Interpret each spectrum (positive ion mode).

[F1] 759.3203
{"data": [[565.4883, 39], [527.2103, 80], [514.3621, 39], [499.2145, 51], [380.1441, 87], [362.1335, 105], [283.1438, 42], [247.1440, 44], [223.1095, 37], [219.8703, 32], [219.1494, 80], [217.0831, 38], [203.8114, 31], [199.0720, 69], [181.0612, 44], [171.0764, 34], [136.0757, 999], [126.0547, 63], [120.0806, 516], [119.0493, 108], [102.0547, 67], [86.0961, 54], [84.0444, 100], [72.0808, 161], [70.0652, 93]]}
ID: Small ions: 136.0757 C8H10NO+, 126.0547 C6H8NO2+, 120.0806 C8H10N+, 102.0547 C4H8NO2+, 86.0961 C5H12N+, 84.0444 C4H6NO+, 72.0808 C4H10N+, 70.0652 C4H8N+. No formula scored well. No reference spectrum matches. It comes off at 4.0 min.

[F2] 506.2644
{"data": [[373.2059, 42], [341.2185, 69], [294.1447, 156, "C14H20N3O4+"], [277.1180, 142, "C14H17N2O4+"], [276.1337, 224, "C14H18N3O3+"], [267.1490, 70, "C17H19N2O+"], [231.1128, 55, "C13H15N2O2+"], [228.1340, 29], [213.1599, 67, "C11H21N2O2+"], [199.1079, 32], [185.1649, 101, "C10H21N2O+"], [166.0862, 118, "C9H12NO2+"], [130.0862, 25], [129.1021, 30], [121.0844, 56], [120.0808, 999, "C8H10N+"], [103.0543, 49, "C8H7+"], [102.0550, 38], [101.0710, 181, "C4H9N2O+"], [86.0963, 500, "C5H12N+"], [84.0807, 71, "C5H10N+"], [84.0444, 254, "C4H6NO+"], [83.0603, 155, "C4H7N2+"], [74.0602, 22], [72.0807, 267, "C4H10N+"], [70.0651, 174, "C4H8N+"], [69.0699, 36], [56.0496, 26]]}
ID: Tentative composition C29H36N3O5+. Confidence 0.79. It comes off at 4.1 min.

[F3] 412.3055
{"data": [[412.3051, 999, "C23H42NO5+ (precursor)"], [359.2581, 285, "C23H35O3+ (2 H2O + NH3 lost)"], [341.2477, 626, "C23H33O2+ (H9NO3 lost)"], [281.2247, 52], [213.1640, 83, "C16H21+"], [213.1275, 53, "C15H17O+"], [191.1797, 102, "C14H23+"], [171.1169, 62, "C13H15+"], [159.1168, 79, "C12H15+"], [145.1014, 62, "C11H13+"], [135.1165, 126, "C10H15+"], [133.1016, 76, "C10H13+"], [121.1011, 246, "C9H13+"], [119.0856, 67, "C9H11+"], [109.1011, 149, "C8H13+"], [107.0855, 138, "C8H11+"], [105.0700, 62, "C8H9+"], [95.0854, 234, "C7H11+"], [93.0698, 215, "C7H9+"], [85.0284, 225, "C4H5O2+"], [83.0855, 73, "C6H11+"], [81.0699, 219, "C6H9+"], [79.0539, 166, "C6H7+"], [69.0700, 167, "C5H9+"], [67.0543, 259, "C5H7+"], [60.0810, 135, "C3H10N+"], [57.0700, 54, "C4H9+"], [55.0544, 52, "C4H7+"]]}
ID: Tentative composition C23H42NO5+. This scan alone may not settle the call. Confidence 0.77. It comes off at 6.3 min.

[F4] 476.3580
{"data": [[476.3582, 999, "C25H50NO7+ (precursor)"], [279.2321, 42], [228.0474, 25], [173.1181, 22], [144.1019, 71, "C7H14NO2+"], [135.1167, 38, "C10H15+"], [130.0499, 118, "C5H8NO3+"], [125.0963, 22], [123.1168, 36], [121.1011, 51, "C9H13+"], [109.1012, 111, "C8H13+"], [107.0856, 35], [97.1011, 39, "C7H13+"], [97.0648, 20], [95.0854, 148, "C7H11+"], [93.0696, 65, "C7H9+"], [91.0540, 33], [85.0283, 919, "C4H5O2+"], [84.0807, 30], [84.0442, 61, "C4H6NO+"], [83.0855, 40, "C6H11+"], [81.0698, 202, "C6H9+"], [79.0542, 66, "C6H7+"], [69.0699, 86, "C5H9+"], [67.0542, 152, "C5H7+"], [60.0810, 168, "C3H10N+"], [57.0336, 56, "C3H5O+"], [55.0544, 92, "C4H7+"]]}
ID: Tentatively the lipid CAR 18:0;O3 (C25H49NO7, [M+H]+). Confidence 0.80. It comes off at 4.8 min.

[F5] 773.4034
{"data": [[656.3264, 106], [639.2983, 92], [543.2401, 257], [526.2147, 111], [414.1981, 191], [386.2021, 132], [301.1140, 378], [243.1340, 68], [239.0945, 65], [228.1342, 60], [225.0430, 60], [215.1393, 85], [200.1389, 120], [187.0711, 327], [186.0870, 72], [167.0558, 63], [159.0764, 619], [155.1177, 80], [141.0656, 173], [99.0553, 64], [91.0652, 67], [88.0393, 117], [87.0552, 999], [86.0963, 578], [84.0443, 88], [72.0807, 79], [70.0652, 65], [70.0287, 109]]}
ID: Small ions: 159.0764 C6H11N2O3+, 155.1177 C8H15N2O+, 141.0656 C6H9N2O2+, 99.0553 C4H7N2O+, 88.0393 C3H6NO2+, 87.0552 C3H7N2O+, 86.0963 C5H12N+, 84.0443 C4H6NO+, 72.0807 C4H10N+, 70.0652 C4H8N+, 70.0287 C3H4NO+. No formula scored well. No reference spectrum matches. It comes off at 4.3 min.

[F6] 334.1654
{"data": [[281.1170, 999, "C18H17O3+ (2 H2O + NH3 lost)"], [274.1462, 51], [266.0322, 29], [263.1074, 137, "C18H15O2+ (H9NO3 lost)"], [255.0651, 855], [243.0027, 30], [239.1058, 88, "C16H15O2+ (C2H9NO3 lost)"], [227.0702, 59], [205.0858, 117, "C12H13O3+"], [199.0753, 89, "C13H11O2+"], [187.0745, 151, "C12H11O2+"], [181.0650, 37], [179.0703, 38], [161.0596, 187, "C10H9O2+"], [159.0808, 44, "C11H11O+"], [149.9419, 26], [145.0646, 209, "C10H9O+"], [137.0234, 68, "C7H5O3+"], [133.0648, 581, "C9H9O+"], [121.0280, 35], [107.0491, 580, "C7H7O+"], [105.0699, 101, "C8H9+"], [95.0495, 35], [95.0177, 25], [91.0542, 44, "C7H7+"], [89.0242, 34], [84.0445, 29], [79.0543, 57, "C6H7+"]]}
ID: Tentative composition C18H24NO5+. Confidence 0.65. It comes off at 4.4 min.

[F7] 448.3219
{"data": [[448.3231, 81, "C27H46NO2S+ (precursor)"], [430.3131, 483, "C27H44NOS+ (H2O lost)"], [395.2941, 61], [339.2678, 70, "C24H35O+"], [321.2577, 39], [215.1787, 47, "C16H23+"], [201.1643, 43, "C15H21+"], [175.1484, 48, "C13H19+"], [174.0949, 58, "C8H16NOS+"], [159.1168, 50, "C12H15+"], [149.1326, 38], [147.1165, 45, "C11H15+"], [145.1009, 50, "C11H13+"], [135.1171, 41, "C10H15+"], [133.1010, 54, "C10H13+"], [131.0857, 43, "C10H11+"], [121.1006, 41, "C9H13+"], [119.0854, 59, "C9H11+"], [109.1012, 42, "C8H13+"], [107.0855, 76, "C8H11+"], [105.0697, 72, "C8H9+"], [95.0856, 87, "C7H11+"], [93.0698, 74, "C7H9+"], [92.0529, 170, "C3H10NS+"], [85.0648, 40, "C5H9O+"], [81.0700, 105, "C6H9+"], [75.0262, 999, "C3H7S+"], [67.0543, 48, "C5H7+"]]}
ID: Tentative composition C27H46NO2S+. Confidence 0.84. It comes off at 7.6 min.

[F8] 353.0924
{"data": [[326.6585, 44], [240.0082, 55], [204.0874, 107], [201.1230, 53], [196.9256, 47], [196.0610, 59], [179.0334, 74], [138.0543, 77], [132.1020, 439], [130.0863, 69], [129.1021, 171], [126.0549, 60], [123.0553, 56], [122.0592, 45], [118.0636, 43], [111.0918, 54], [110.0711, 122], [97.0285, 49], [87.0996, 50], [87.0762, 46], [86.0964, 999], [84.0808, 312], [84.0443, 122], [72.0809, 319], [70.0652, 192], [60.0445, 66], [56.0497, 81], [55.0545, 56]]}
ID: Small ions: 132.1020 C6H14NO2+, 130.0863 C6H12NO2+, 129.1021 C6H13N2O+, 126.0549 C6H8NO2+, 123.0553 C6H7N2O+, 111.0918 C6H11N2+, 110.0711 C5H8N3+, 86.0964 C5H12N+, 84.0808 C5H10N+, 84.0443 C4H6NO+, 72.0809 C4H10N+, 70.0652 C4H8N+, 60.0445 C2H6NO+, 56.0497 C3H6N+, 55.0545 C4H7+. No formula scored well. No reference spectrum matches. It comes off at 1.1 min.

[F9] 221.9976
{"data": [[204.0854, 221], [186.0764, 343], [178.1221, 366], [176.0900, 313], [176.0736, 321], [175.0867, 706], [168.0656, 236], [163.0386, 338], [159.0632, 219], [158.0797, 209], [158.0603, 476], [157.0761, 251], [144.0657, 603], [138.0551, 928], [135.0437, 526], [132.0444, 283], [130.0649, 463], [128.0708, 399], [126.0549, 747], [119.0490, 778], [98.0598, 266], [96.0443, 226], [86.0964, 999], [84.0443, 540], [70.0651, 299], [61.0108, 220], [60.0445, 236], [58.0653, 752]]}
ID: No formula scored well. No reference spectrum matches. It comes off at 1.1 min.

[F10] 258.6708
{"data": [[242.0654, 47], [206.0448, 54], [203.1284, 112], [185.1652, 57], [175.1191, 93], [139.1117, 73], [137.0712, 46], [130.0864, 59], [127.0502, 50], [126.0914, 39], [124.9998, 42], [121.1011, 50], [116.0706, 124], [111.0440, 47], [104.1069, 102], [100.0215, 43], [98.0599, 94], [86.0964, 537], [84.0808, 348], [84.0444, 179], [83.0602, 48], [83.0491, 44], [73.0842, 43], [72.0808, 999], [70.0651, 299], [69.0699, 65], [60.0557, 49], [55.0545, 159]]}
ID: Small ions: 55.0545 C4H7+. No formula scored well. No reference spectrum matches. It comes off at 1.1 min.

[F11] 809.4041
{"data": [[790.9046, 48], [697.7843, 53], [582.2745, 54], [549.2280, 50], [541.2966, 91], [470.2616, 96, "C21H36N5O7+"], [432.8279, 47], [341.2174, 99], [314.1713, 89], [243.1336, 100, "C11H19N2O4+"], [236.1775, 51], [228.1347, 247, "C10H18N3O3+"], [215.1384, 55, "C10H19N2O3+"], [200.1393, 470, "C9H18N3O2+"], [183.1132, 126, "C9H15N2O2+"], [182.0815, 66, "C9H12NO3+"], [155.1173, 228, "C8H15N2O+"], [141.1022, 151, "C7H13N2O+"], [136.0757, 54, "C8H10NO+"], [129.1022, 83, "C6H13N2O+"], [120.0808, 581, "C8H10N+"], [102.0549, 107, "C4H8NO2+"], [87.0552, 98, "C3H7N2O+"], [86.0964, 999, "C5H12N+"], [84.0805, 50, "C5H10N+"], [84.0445, 116, "C4H6NO+"], [70.0653, 256, "C4H8N+"], [60.0446, 74, "C2H6NO+"]]}
ID: Ion C36H57N8O13+, likely [M+H]+ of C36H56N8O13; structure open. Class: Carboxylic acids and derivatives. Confidence 0.90. It comes off at 4.1 min.

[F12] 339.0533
{"data": [[339.0537, 79, "C15H15O7S+ (precursor)"], [279.1124, 34], [259.0968, 22], [229.0165, 32], [203.0003, 146, "C7H7O5S+"], [177.0546, 214, "C10H9O3+"], [164.0707, 29], [149.0600, 126, "C9H9O2+"], [145.0281, 111, "C9H5O2+"], [137.0598, 70, "C8H9O2+"], [131.0491, 205, "C9H7O+"], [124.0759, 31], [123.0440, 999, "C7H7O2+"], [119.0857, 20], [117.0334, 46, "C8H5O+"], [103.0541, 170, "C8H7+"], [95.0855, 20], [95.0492, 47, "C6H7O+"], [93.0698, 24], [91.0595, 36], [81.0699, 37], [79.0542, 24], [67.0543, 43, "C5H7+"], [55.0544, 21]]}
ID: Ion C15H15O7S+, likely [M+H]+ of C15H14O7S; structure open. Confidence 0.72. It comes off at 4.6 min.
Ranked candidates for C15H14O7S [M+H]+: O=S(=O)(O)Oc1cc(C2CCc3ccc(O)cc3O2)ccc1O (in silico) 5% | O=S(=O)(O)Oc1cccc(C2Oc3cc(O)ccc3CC2O)c1 5% | O=S(=O)(O)Oc1ccc2c(c1)OC(c1ccc(O)c(O)c1)CC2 (in silico) 4% | not listed 86%

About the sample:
Organism: Mus musculus
MS platform: Q Exactive
Preparation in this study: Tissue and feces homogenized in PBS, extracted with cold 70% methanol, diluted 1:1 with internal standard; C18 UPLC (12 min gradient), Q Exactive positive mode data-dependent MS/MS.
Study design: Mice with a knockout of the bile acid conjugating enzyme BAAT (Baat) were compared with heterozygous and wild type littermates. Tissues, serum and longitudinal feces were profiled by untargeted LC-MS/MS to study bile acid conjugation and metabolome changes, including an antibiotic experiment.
Genotype: Baat knockout
Material: feces
Extract: 70% methanol
Study: BAAT knockout mouse metabolome
Tags: Mouse, bile acid, BAAT
Repository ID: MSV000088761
